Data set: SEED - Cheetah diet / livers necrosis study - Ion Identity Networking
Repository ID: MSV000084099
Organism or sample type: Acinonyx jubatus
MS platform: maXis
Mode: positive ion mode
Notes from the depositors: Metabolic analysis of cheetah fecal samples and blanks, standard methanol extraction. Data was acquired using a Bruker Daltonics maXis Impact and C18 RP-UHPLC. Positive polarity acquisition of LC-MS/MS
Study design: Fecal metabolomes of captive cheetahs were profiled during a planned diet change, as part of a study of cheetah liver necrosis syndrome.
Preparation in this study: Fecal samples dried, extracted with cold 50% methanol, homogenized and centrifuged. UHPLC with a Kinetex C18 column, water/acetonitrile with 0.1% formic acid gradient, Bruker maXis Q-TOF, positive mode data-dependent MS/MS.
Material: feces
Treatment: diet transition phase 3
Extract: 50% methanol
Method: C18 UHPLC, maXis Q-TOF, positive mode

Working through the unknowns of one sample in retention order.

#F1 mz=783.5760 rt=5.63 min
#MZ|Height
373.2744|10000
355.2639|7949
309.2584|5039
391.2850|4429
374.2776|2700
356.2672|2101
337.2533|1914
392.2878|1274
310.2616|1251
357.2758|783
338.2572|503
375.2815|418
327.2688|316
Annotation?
Ion formula probably C48H79O8+. A better scan would help confirm this.

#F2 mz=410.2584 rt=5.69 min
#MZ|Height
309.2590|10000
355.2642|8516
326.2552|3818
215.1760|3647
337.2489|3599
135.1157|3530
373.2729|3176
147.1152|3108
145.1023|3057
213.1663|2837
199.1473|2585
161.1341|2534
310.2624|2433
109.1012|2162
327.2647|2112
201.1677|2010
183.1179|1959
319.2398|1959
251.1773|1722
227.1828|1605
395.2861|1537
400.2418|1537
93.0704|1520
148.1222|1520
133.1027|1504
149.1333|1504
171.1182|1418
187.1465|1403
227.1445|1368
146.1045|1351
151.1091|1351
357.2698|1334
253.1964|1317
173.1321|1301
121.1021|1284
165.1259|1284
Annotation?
Fragments with one fitting formula: 173.1321 C13H17+, 109.1012 C8H13+.

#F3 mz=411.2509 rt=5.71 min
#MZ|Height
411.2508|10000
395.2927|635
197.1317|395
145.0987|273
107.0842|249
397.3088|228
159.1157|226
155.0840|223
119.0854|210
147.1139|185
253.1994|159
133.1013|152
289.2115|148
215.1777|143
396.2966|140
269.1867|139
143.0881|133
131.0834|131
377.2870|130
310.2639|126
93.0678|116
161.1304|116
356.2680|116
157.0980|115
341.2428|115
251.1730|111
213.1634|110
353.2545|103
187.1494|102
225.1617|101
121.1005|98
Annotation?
Ion formula probably C24H36NaO4+.

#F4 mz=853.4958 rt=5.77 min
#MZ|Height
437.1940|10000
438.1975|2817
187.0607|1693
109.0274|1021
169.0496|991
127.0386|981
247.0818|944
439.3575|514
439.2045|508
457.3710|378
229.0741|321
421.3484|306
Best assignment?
Likely formula C45H72O15 ([M+H]+, ion C45H73O15+).

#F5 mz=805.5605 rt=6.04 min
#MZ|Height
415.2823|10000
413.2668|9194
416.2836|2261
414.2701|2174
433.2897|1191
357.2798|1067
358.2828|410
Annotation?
Tentatively CC(CCC(=O)O)C1CCC2C3C(O)CC4CC(OC(=O)CCC(C)C5CCC6C7C(O)CC8CC(O)CCC8(C)C7CC(O)C56C)CCC4(C)C3CCC12C or a related isomer (C48H78O8, [M+Na]+). Another ion of the same compound would help confirm this.

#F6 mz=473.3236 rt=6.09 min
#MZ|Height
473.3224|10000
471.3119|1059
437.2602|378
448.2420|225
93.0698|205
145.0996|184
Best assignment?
Ion formula probably C27H46NaO5+. A better scan would help confirm this.

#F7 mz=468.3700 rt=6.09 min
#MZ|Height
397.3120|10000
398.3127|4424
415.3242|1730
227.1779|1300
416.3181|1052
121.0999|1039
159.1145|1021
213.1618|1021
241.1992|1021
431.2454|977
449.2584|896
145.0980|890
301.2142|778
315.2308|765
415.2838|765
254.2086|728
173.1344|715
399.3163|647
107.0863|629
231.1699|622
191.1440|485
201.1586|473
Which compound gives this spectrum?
Composition C27H50NO5+; not identified further. A better scan would help confirm this.

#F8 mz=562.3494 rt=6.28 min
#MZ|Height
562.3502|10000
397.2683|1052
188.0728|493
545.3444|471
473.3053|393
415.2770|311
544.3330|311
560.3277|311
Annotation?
Composition C33H49NNaO5+; not identified further. A better scan would help confirm this.

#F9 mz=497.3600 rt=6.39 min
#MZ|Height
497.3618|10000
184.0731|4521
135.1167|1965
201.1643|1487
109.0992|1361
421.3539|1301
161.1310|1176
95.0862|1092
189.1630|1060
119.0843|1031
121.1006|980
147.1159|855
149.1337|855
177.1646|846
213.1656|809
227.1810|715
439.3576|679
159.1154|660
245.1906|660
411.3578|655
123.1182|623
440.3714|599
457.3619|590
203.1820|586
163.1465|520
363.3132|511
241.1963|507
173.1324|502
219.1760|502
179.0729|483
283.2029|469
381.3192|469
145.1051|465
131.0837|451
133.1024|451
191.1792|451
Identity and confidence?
Losses from the precursor: C3H2O3 to 411.3578. Fragments with one fitting formula: 173.1324 C13H17+, 147.1159 C11H15+, 135.1167 C10H15+, 121.1006 C9H13+.

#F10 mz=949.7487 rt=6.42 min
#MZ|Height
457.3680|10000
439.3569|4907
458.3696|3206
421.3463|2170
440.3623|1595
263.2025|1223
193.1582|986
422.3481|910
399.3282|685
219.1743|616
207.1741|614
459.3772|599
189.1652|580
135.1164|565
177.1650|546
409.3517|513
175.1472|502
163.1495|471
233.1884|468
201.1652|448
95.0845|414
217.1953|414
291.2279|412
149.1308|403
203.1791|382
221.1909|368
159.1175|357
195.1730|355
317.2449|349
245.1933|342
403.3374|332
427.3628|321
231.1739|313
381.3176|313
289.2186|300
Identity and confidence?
Ion formula probably C60H101O8+.

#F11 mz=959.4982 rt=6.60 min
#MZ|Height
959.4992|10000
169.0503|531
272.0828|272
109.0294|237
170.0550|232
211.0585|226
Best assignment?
Ion formula probably C49H76NaO17+. A better scan would help confirm this.

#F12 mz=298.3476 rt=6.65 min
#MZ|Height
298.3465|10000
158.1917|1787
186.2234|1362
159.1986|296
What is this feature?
Composition C20H44N+; not identified further.

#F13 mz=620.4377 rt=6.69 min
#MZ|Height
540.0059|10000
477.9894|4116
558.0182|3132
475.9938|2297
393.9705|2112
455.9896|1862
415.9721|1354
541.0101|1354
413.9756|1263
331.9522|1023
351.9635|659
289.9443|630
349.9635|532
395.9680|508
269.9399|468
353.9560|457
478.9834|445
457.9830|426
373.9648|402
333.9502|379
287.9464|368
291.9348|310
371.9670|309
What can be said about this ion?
Ion formula probably C32H62NO10+. The call may need more than this one scan. Much of the strong signal is not assigned to this ion.

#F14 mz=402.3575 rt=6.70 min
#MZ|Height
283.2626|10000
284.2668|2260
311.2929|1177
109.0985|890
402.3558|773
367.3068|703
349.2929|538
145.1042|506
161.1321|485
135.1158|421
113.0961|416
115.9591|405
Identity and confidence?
Tentatively 2-hexadecanoyloxyethyl-bis(2-hydroxyethyl)-methylazanium, CCCCCCCCCCCCCCCC(=O)OCC[N+](C)(CCO)CCO or a related isomer (C23H48NO4, [M]+).
Ranked candidates: 2-hexadecanoyloxyethyl-bis(2-hydroxyethyl)-methylazanium, CCCCCCCCCCCCCCCC(=O)OCC[N+](C)(CCO)CCO as [M]+ (0.67) | 2-[2-[2-(methylamino)ethoxy]ethoxy]ethyl hexadecanoate, CCCCCCCCCCCCCCCC(=O)OCCOCCOCCNC as [M+H]+ (0.05) | other (0.28)

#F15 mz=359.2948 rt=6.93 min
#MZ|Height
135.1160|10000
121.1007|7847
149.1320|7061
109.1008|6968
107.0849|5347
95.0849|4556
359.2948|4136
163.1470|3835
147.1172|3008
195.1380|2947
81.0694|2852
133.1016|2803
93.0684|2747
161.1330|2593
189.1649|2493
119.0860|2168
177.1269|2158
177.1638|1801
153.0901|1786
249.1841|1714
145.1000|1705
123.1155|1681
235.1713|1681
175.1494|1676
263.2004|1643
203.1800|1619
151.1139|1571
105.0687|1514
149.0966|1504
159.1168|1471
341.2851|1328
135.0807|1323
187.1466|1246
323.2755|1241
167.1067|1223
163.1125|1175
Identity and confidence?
[M+H-H2O]+ of C24H40O3; best candidate, uncertain: Lithocholic acid, CC(CCC(=O)O)C1CCC2C3CCC4CC(O)CCC4(C)C3CCC12C.
Ranked candidates for C24H40O3 [M+H-H2O]+: Lithocholic acid, CC(CCC(=O)O)C1CCC2C3CCC4CC(O)CCC4(C)C3CCC12C (0.60) | CC(CCC(=O)O)C1CCC2C3CCC4CCCC(O)C4(C)C3CCC12C (0.04) | 7alpha-Hydroxy-5beta-cholan-24-oic Acid, CC(CCC(=O)O)C1CCC2C3C(O)CC4CCCCC4(C)C3CCC12C (0.03) | other (0.33)

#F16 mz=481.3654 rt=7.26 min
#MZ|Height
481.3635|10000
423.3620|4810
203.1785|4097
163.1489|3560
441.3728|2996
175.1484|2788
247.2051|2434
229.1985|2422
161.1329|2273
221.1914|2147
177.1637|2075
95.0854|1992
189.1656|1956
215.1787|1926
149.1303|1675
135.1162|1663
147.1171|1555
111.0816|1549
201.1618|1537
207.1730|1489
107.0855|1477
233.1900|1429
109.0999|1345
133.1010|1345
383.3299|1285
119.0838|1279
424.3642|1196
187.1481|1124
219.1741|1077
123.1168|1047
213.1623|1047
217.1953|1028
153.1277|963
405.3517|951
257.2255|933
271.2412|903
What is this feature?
Likely formula C30H50O3 ([M+Na]+, ion C30H50NaO3+).
